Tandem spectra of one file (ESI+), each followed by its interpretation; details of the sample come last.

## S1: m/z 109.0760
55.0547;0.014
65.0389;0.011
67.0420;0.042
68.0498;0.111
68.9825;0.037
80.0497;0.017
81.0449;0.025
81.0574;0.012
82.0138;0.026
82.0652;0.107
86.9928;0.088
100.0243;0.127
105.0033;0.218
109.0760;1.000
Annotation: Tentative composition C6H9N2+. RT 0.3 min.

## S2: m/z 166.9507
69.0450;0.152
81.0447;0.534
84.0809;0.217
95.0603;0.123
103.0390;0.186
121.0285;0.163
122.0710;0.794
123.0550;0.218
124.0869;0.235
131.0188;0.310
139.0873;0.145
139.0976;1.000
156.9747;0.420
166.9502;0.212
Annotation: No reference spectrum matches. No formula scored well. RT 0.3 min.

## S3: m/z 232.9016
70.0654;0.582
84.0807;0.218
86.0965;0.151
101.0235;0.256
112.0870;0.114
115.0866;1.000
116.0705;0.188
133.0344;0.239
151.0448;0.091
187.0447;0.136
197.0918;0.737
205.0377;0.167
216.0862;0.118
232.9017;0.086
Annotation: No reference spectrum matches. No formula scored well. RT 0.4 min.

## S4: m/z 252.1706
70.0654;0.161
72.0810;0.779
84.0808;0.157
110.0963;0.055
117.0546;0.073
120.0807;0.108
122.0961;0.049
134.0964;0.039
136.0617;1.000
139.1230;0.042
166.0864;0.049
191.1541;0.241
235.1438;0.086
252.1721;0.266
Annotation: Tentative composition C13H22N3O2+. Another ion of the same compound would help confirm this. RT 0.4 min.
Peak formulas, by exact mass: 70.0654 = C4H8N+; 72.0810 = C4H10N+; 84.0808 = C5H10N+; 110.0963 = C7H12N+; 120.0807 = C8H10N+; 122.0961 = C8H12N+; 139.1230 = C8H15N2+; 166.0864 = C9H12NO2+ loss of C4H10N2; 191.1541 = C12H19N2+ loss of CH3NO2; 235.1438 = C13H19N2O2+ loss of NH3; 252.1721 = precursor

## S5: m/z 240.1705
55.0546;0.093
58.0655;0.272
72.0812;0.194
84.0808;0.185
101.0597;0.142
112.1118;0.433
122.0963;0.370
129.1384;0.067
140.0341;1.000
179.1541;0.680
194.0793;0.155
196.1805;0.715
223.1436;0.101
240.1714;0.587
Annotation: Composition C12H22N3O2+; not identified further. RT 0.5 min.
Peak formulas, by exact mass: 55.0546 = C4H7+; 58.0655 = C3H8N+; 72.0812 = C4H10N+; 84.0808 = C5H10N+; 101.0597 = C5H9O2+; 112.1118 = C7H14N+; 122.0963 = C8H12N+; 129.1384 = C7H17N2+; 179.1541 = C11H19N2+ loss of CH3NO2; 196.1805 = C11H22N3+ loss of CO2; 223.1436 = C12H19N2O2+ loss of NH3; 240.1714 = precursor

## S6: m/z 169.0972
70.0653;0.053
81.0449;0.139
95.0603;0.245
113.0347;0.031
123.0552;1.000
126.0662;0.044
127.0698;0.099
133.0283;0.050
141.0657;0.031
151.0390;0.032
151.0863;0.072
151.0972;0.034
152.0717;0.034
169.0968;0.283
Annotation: [M+H]+ of C8H12N2O2; best candidate, uncertain: ethyl 3-(1H-imidazol-4-yl)propanoate, CCOC(=O)CCc1c[nH]cn1. RT 0.5 min.
Peak formulas, by exact mass: 70.0653 = C4H8N+ loss of C4H5NO2; 81.0449 = C4H5N2+ loss of C4H8O2; 95.0603 = C5H7N2+ loss of C3H6O2; 123.0552 = C6H7N2O+ loss of C2H6O; 151.0863 = C8H11N2O+ loss of H2O; 169.0968 = precursor
Structure candidates for C8H12N2O2 [M+H]+, most likely first: ethyl 3-(1H-imidazol-4-yl)propanoate, CCOC(=O)CCc1c[nH]cn1 0.67; other 0.33

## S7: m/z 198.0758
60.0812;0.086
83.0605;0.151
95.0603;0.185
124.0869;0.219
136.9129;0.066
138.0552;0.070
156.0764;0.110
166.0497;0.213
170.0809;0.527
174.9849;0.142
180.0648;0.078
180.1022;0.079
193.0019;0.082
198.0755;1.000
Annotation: Tentative composition C9H12NO4+. RT 0.5 min.

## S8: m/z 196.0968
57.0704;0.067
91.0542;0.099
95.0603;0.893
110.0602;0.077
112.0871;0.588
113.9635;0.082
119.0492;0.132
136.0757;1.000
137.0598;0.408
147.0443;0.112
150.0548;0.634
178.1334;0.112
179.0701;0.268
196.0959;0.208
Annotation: [M+H]+ of C10H13NO3; a weak lead is Tyrosine methyl ester, COC(=O)C(N)Cc1ccc(O)cc1 or something close to it. RT 0.6 min.
Peak formulas, by exact mass: 57.0704 = C4H9+; 91.0542 = C7H7+; 110.0602 = C6H8NO+ loss of C4H6O2; 119.0492 = C8H7O+ loss of C2H7NO2; 136.0757 = C8H10NO+ loss of C2H4O2; 137.0598 = C8H9O2+ loss of C2H5NO; 147.0443 = C9H7O2+ loss of CH7NO; 150.0548 = C8H8NO2+ loss of C2H6O; 179.0701 = C10H11O3+ loss of NH3; 196.0959 = precursor
Structure candidates for C10H13NO3 [M+H]+, most likely first: Tyrosine methyl ester, COC(=O)C(N)Cc1ccc(O)cc1 0.45; other 0.55

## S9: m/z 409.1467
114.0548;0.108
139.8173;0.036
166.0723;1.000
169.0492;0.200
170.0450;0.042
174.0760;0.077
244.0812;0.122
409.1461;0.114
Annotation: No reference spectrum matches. Tentative formulas, best first: C16H21N6O7+ (93% of fragment height). The first would be C16H20N6O7 as [M+H]+. Assuming C16H21N6O7+: fragment formulas: 244.0812 C10H14NO6+, 174.0760 C7H12NO4+, 169.0492 C8H9O4+, 166.0723 C6H8N5O+, 114.0548 C5H8NO2+. RT 0.6 min.

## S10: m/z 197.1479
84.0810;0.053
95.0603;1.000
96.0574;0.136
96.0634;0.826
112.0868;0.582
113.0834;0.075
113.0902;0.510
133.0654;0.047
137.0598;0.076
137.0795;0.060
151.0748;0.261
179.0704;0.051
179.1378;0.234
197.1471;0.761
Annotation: Composition C10H18N3O+; not identified further. The selected precursor is its M+1 isotope peak. RT 0.6 min.

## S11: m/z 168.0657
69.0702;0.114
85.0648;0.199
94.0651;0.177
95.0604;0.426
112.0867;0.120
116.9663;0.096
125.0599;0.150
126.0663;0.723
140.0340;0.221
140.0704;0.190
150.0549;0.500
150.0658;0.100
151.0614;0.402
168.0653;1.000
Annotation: C8H10NO3+; most likely C8H9NO3 as [M+H]+. No structure assigned. RT 0.6 min.

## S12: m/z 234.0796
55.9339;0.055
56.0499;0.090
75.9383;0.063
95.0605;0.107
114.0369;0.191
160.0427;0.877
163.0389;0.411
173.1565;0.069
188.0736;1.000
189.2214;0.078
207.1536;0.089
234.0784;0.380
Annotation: C9H16NO4S+; most likely C9H15NO4S as [M+H]+. No structure assigned. RT 0.7 min.
Peak formulas, by exact mass: 56.0499 = C3H6N+; 114.0369 = C5H8NS+; 160.0427 = C6H10NO2S+ loss of C3H6O2; 188.0736 = C8H14NO2S+ loss of CH2O2; 234.0784 = precursor

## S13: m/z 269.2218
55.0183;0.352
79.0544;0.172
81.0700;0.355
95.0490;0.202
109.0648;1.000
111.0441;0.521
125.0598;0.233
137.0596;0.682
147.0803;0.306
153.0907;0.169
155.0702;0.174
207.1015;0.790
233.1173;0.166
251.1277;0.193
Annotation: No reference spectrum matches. No formula scored well. Small ions: 125.0598 C7H9O2+, 111.0441 C6H7O2+, 109.0648 C7H9O+, 95.0490 C6H7O+, 81.0700 C6H9+, 79.0544 C6H7+, 55.0183 C3H3O+. RT 0.9 min.

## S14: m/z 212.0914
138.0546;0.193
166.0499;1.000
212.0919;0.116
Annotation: Composition C10H14NO4+; not identified further. This scan alone may not settle the call. RT 0.9 min.
Peak formulas, by exact mass: 138.0546 = C7H8NO2+ loss of C3H6O2; 166.0499 = C8H8NO3+ loss of C2H6O; 212.0919 = precursor

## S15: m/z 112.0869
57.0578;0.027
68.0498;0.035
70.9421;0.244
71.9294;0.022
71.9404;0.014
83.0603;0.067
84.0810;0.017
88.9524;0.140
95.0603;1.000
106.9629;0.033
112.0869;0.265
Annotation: [M+H]+ of C5H9N3, probably Histamine, NCCc1c[nH]cn1. RT 1.0 min.
Peak formulas, by exact mass: 83.0603 = C4H7N2+ loss of CH3N; 95.0603 = C5H7N2+ loss of NH3; 112.0869 = precursor
Structure candidates for C5H9N3 [M+H]+, most likely first: Histamine, NCCc1c[nH]cn1 0.88; other 0.12

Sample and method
Source given for the study: environmental samples
Mass spectrometer: Q Exactive
Preparation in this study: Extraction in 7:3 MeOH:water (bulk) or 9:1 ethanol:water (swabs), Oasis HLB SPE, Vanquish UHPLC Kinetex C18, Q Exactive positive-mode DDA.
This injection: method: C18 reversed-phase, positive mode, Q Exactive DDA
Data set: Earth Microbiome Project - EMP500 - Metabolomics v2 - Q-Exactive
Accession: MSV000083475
